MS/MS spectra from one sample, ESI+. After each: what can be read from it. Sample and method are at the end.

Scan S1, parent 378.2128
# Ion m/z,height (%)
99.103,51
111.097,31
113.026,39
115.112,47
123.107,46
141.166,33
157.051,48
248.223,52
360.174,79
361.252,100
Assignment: By mass alone: 157.051 C8H5N4+, 115.112 C7H15O+. RT = 3.1 min

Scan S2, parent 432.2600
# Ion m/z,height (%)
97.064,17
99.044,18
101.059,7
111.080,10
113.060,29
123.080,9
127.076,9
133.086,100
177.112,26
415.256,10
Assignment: By mass alone: 133.086 C6H13O3+, 127.076 C7H11O2+, 113.060 C6H9O2+, 111.080 C7H11O+. Possible markers: 133.086 (polyethylene glycol unit). Formula candidates: C21H38NO8+, score 0.49. RT = 2.3 min

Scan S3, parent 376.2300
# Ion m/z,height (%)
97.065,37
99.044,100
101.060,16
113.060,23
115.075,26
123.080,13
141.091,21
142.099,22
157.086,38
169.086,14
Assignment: Formula candidates: C16H35NNaO7+, score 0.68. If right, neutral C16H35NO7, [M+Na]+. If C16H35NNaO7+: main product ions: 157.086 C8H13O3+, 115.075 C6H11O2+, 99.044 C5H7O2+, 97.065 C6H9O+. RT = 3.1 min

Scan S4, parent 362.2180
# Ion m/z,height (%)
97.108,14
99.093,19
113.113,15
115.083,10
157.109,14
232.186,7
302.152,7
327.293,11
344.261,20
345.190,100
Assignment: Composition C17H32NO7+; not identified further. This scan alone may not settle the call. RT = 2.4 min

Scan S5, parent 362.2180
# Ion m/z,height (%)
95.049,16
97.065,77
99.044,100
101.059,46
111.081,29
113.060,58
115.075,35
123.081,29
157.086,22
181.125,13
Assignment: Assigned ions: 113.060 C6H9O2+, 101.059 C5H9O2+, 99.044 C5H7O2+, 97.065 C6H9O+. Ion C17H32NO7+, likely [M+NH4]+ of C17H28O7; structure open. RT = 2.3 min

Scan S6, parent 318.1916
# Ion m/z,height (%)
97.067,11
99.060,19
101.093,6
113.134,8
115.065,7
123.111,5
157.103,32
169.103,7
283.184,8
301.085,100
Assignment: Composition C15H28NO6+; not identified further. This scan alone may not settle the call. Much of the strong signal is not assigned to this ion. RT = 2.5 min

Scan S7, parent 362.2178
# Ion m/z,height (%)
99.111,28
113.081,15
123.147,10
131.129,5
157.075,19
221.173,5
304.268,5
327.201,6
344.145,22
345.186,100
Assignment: Composition C17H32NO7+; not identified further. This scan alone may not settle the call. RT = 2.5 min

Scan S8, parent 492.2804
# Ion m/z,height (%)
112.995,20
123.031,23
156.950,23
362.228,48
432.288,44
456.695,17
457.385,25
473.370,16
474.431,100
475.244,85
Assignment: Not annotated. RT = 2.4 min

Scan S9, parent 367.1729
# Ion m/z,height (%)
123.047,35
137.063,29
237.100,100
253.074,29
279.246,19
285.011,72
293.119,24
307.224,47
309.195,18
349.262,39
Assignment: Tentative composition C17H28NaO7+. This scan alone may not settle the call. Much of the strong signal is not assigned to this ion. RT = 2.7 min

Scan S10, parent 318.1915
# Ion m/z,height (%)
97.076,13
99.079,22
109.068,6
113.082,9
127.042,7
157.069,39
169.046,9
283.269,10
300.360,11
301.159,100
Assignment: Composition C15H28NO6+; not identified further. This scan alone may not settle the call. Much of the strong signal is not assigned to this ion. RT = 3.0 min

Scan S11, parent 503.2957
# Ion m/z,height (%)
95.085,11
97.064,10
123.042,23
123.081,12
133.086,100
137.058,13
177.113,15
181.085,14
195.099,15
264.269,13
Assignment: By mass alone: 133.086 C6H13O3+, 123.081 C8H11O+, 95.085 C7H11+. Possible markers: 133.086 (polyethylene glycol unit). RT = 2.3 min

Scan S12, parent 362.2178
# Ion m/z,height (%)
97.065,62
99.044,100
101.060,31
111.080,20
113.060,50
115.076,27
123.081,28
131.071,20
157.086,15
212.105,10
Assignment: Main product ions: 123.081 C8H11O+, 115.076 C6H11O2+, 113.060 C6H9O2+, 101.060 C5H9O2+, 99.044 C5H7O2+, 97.065 C6H9O+. Ion C17H32NO7+, likely [M+NH4]+ of C17H28O7; structure open. RT = 2.5 min

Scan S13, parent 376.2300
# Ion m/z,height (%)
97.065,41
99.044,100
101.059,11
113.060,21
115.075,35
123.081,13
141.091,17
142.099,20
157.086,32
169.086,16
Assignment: Formula candidates: C16H35NNaO7+, score 0.76; C22H34NO2S+, score 0.24. If right, neutral C16H35NO7, [M+Na]+. If C16H35NNaO7+: fragments: 115.075 C6H11O2+, 99.044 C5H7O2+, 97.065 C6H9O+. RT = 2.2 min

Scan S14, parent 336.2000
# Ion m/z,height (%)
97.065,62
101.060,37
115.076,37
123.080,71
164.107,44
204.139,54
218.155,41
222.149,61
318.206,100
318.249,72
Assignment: By mass alone: 164.107 C10H14NO+, 123.080 C8H11O+, 115.076 C6H11O2+, 101.060 C5H9O2+, 97.065 C6H9O+. RT = 2.4 min

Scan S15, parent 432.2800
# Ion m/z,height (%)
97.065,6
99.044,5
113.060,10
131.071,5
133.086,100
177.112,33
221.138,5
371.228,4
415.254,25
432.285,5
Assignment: Precursor loses NH3 to 415.254. Assigned ions: 415.254 C18H39O10+, 221.138 C10H21O5+, 177.112 C8H17O4+, 133.086 C6H13O3+, 113.060 C6H9O2+, 97.065 C6H9O+. [M+NH4]+ of C18H38O10, probably Nonaethylene glycol, OCCOCCOCCOCCOCCOCCOCCOCCOCCO. Likely class: Organooxygen compounds. RT = 2.6 min.
Candidates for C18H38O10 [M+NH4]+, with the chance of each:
  90% Nonaethylene glycol, OCCOCCOCCOCCOCCOCCOCCOCCOCCO
  10% something else

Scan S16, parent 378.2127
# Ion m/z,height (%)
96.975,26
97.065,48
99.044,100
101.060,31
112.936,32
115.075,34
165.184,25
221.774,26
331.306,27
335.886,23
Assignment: Tentative composition C17H32NO8+. This ion alone may not settle the call. RT = 2.8 min

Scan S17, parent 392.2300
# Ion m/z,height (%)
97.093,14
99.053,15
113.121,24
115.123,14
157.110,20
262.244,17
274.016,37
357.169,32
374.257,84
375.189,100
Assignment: Tentative composition C19H30N5O4+. This scan alone may not settle the call. RT = 3.0 min

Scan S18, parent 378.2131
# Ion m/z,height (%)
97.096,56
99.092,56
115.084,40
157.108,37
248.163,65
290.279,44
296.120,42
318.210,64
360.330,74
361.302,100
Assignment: By mass alone: 157.108 C6H13N4O+, 99.092 C5H11N2+. RT = 2.7 min

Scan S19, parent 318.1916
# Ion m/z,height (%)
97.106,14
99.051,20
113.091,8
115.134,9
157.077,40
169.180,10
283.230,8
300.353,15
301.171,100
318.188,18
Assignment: Composition C15H28NO6+; not identified further. This scan alone may not settle the call. Much of the strong signal is not assigned to this ion. RT = 2.4 min

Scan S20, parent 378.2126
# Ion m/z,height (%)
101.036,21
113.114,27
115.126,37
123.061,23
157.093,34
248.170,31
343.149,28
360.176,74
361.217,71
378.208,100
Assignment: Unknown. RT = 2.3 min

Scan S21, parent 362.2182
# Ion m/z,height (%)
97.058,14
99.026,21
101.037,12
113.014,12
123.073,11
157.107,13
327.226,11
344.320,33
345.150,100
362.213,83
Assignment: Tentative composition C17H32NO7+. This scan alone may not settle the call. RT = 2.9 min

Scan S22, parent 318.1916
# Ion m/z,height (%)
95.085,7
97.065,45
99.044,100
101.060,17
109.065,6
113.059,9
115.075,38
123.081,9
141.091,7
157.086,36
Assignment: Fragments: 157.086 C8H13O3+, 115.075 C6H11O2+, 113.059 C6H9O2+, 101.060 C5H9O2+, 99.044 C5H7O2+, 97.065 C6H9O+. Ion C15H28NO6+, likely [M+NH4]+ of C15H24O6; structure open. RT = 2.5 min.
Candidates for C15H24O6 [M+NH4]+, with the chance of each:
  11% CC=COC1C(C2COC(C)(C)O2)OC2OC(C)(C)OC21
  89% something else

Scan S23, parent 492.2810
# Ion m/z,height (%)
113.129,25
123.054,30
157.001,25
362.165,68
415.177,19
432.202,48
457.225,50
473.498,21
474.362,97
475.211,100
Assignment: Tentative composition C23H42NO10+. This scan alone may not settle the call. RT = 3.1 min

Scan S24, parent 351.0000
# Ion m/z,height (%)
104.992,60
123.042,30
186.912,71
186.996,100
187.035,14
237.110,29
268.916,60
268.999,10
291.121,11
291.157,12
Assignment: Probably not a sample metabolite as such: salt cluster ion, C8H12O8Na5+. This scan alone may not settle the call. RT = 2.7 min

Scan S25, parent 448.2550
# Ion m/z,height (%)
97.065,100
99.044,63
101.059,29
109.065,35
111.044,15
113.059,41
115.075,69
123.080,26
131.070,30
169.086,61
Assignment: Fragments: 169.086 C9H13O3+, 115.075 C6H11O2+, 113.059 C6H9O2+, 109.065 C7H9O+, 99.044 C5H7O2+, 97.065 C6H9O+. Tentative composition C21H38NO9+. RT = 2.5 min

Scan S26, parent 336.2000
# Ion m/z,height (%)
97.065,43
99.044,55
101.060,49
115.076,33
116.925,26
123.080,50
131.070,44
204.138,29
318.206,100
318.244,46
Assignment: By mass alone: 131.070 C6H11O3+, 115.076 C6H11O2+, 101.060 C5H9O2+, 99.044 C5H7O2+, 97.065 C6H9O+. RT = 3.0 min

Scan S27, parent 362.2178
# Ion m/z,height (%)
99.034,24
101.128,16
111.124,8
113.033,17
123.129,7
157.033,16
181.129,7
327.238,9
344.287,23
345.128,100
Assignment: Tentative composition C17H32NO7+. This scan alone may not settle the call. RT = 3.0 min

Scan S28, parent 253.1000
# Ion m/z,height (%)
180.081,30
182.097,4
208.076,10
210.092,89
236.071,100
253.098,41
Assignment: Assigned ions: 236.071 C15H10NO2+, 210.092 C14H12NO+. Tentatively Oxcarbazepine, NC(=O)N1c2ccccc2CC(=O)c2ccccc21 (C15H12N2O2, [M+H]+). RT = 2.8 min.
Candidates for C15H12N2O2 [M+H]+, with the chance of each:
  63% Oxcarbazepine, NC(=O)N1c2ccccc2CC(=O)c2ccccc21
  6% Carbamazepine-10,11-epoxide, NC(=O)N1c2ccccc2C2OC2c2ccccc21
  5% 2-Hydroxycarbamazepine, NC(=O)N1c2ccccc2C=Cc2cc(O)ccc21
  26% something else

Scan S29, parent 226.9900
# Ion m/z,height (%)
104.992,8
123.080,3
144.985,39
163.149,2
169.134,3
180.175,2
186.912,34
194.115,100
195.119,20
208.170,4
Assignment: Likely inorganic or metal-containing ion. This scan alone may not settle the call. RT = 2.7 min

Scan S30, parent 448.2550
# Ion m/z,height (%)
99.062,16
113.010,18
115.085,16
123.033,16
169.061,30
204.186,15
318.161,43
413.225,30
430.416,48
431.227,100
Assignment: By mass alone: 169.061 C7H9N2O3+. RT = 2.5 min

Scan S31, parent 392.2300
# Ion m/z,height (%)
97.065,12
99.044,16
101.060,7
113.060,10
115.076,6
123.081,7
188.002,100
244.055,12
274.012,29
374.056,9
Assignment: Tentative composition C19H30N5O4+. This scan alone may not settle the call. RT = 3.0 min

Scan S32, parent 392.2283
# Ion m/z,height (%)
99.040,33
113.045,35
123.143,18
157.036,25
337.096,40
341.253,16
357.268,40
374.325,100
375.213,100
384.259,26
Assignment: Tentative composition C18H34NO8+. This scan alone may not settle the call. RT = 2.4 min

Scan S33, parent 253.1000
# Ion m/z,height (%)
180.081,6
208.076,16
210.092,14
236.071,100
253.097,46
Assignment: Assigned ions: 236.071 C15H10NO2+, 208.076 C14H10NO+. Tentatively Oxcarbazepine, NC(=O)N1c2ccccc2CC(=O)c2ccccc21 (C15H12N2O2, [M+H]+). RT = 2.9 min.
Candidates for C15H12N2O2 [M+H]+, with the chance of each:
  63% Oxcarbazepine, NC(=O)N1c2ccccc2CC(=O)c2ccccc21
  6% Carbamazepine-10,11-epoxide, NC(=O)N1c2ccccc2C2OC2c2ccccc21
  5% 2-Hydroxycarbamazepine, NC(=O)N1c2ccccc2C=Cc2cc(O)ccc21
  26% something else

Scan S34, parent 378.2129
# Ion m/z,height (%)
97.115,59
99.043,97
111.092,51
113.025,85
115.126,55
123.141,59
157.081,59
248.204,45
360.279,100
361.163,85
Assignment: By mass alone: 111.092 C6H11N2+. RT = 2.5 min

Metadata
Organism: Homo sapiens
Mass spectrometer: LTQ Velos ETD
Preparation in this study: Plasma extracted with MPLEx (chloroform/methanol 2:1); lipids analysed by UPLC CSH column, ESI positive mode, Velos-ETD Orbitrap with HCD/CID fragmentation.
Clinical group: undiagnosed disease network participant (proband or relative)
Material: blood plasma
Method: LC-MS/MS lipidomics, positive mode
Study: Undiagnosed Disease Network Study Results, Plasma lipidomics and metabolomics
